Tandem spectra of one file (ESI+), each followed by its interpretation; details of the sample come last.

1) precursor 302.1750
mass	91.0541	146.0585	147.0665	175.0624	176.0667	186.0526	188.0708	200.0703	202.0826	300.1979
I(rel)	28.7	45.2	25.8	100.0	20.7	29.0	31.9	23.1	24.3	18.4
assignment	C7H7+	C9H8NO+ loss of C9H16O2	-	-	-	-	C11H10NO2+ loss of C7H14O	C12H10NO2+ loss of C6H14O	-	-
What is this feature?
C18H24NO3+; most likely C18H23NO3 as [M+H]+. No structure assigned. RT 11.7 min.

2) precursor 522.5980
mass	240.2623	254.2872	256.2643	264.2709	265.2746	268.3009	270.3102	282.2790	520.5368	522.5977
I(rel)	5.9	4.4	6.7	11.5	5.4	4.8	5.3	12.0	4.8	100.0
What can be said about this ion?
Best ion formula, uncertain: C36H76N+. RT 12.5 min.

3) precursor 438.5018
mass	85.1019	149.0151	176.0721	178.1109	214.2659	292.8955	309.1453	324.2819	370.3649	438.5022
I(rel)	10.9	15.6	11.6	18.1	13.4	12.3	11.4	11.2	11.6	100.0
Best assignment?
Best ion formula, uncertain: C30H64N+. A better scan would help confirm this. RT 12.2 min.

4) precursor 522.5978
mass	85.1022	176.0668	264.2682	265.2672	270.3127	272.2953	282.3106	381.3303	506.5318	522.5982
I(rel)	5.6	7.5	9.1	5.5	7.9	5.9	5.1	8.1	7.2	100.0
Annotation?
Best ion formula, uncertain: C36H76N+. RT 12.7 min.

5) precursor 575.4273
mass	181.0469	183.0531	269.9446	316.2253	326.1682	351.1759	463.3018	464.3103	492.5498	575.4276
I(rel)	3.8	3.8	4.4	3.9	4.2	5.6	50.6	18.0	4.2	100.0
assignment	C7H10NaO4+	-	-	-	-	C17H28NaO6+	C25H44NaO6+ loss of C8H16	-	-	C33H60NaO6+ (precursor)
Best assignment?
Best ion formula, uncertain: C33H60NaO6+. RT 11.7 min.

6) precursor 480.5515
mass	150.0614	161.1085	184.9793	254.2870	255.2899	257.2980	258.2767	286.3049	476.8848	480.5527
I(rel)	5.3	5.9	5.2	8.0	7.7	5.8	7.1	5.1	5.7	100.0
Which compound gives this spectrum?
Best ion formula, uncertain: C33H70N+. A better scan would help confirm this. RT 13.1 min.

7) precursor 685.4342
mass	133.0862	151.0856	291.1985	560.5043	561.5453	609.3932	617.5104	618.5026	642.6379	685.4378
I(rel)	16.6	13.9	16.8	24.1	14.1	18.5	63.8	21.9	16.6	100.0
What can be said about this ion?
Composition C42H63NaO4P+; not identified further. Another ion of the same compound would help confirm this. Some main peaks are unassigned, so the spectrum may be mixed. RT 12.8 min.

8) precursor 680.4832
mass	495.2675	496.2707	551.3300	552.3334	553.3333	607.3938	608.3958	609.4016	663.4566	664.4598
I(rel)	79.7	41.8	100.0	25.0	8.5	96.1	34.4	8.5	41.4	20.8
assignment	C30H40O4P+ loss of C12H27N	-	C34H48O4P+ loss of C8H19N	-	-	C38H56O4P+ loss of C4H11N	-	-	C42H64O4P+ loss of NH3	-
Best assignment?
[M+NH4]+ of C42H63O4P, probably Tris(2,4-di-tert-butylphenyl)phosphate, CC(C)(C)c1ccc(OP(=O)(Oc2ccc(C(C)(C)C)cc2C(C)(C)C)Oc2ccc(C(C)(C)C)cc2C(C)(C)C)c(C(C)(C)C)c1. Likely class: Organic phosphoric acids and derivatives. RT 12.9 min.
Possible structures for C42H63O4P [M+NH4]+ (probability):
- 80% Tris(2,4-di-tert-butylphenyl)phosphate, CC(C)(C)c1ccc(OP(=O)(Oc2ccc(C(C)(C)C)cc2C(C)(C)C)Oc2ccc(C(C)(C)C)cc2C(C)(C)C)c(C(C)(C)C)c1
- 20% none of these

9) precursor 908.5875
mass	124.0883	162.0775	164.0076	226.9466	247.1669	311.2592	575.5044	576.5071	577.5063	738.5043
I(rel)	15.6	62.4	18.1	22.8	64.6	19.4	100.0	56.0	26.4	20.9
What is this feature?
No confident match or formula. RT 13.2 min.

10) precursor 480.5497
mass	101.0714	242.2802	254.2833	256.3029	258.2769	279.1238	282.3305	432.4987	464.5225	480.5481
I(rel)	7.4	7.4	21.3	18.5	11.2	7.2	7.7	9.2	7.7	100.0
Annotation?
Best ion formula, uncertain: C33H70N+. RT 12.6 min.

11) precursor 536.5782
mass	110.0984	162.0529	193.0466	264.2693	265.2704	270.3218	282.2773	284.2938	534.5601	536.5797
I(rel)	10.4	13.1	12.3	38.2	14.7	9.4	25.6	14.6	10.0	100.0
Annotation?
Best ion formula, uncertain: C36H74NO+. A better scan would help confirm this. RT 12.4 min.

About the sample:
Study organism: Homo sapiens
Instrument: maXis
Preparation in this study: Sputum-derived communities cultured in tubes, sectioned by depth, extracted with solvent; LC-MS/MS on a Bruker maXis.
Material: sputum culture section
Treatment: untreated
Data set: 3D WinCF Tubes
